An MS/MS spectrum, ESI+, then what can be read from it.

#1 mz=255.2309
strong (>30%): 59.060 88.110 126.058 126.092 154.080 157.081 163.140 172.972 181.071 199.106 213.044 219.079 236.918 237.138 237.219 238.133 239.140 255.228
Tentatively the lipid FA 16:1 (C16H30O2, [M+H]+). RT = 0.3 min

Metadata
Organism or sample type: Mus musculus
Run details: strain: C57BL/6; material: lipid standards; run type: standard
Data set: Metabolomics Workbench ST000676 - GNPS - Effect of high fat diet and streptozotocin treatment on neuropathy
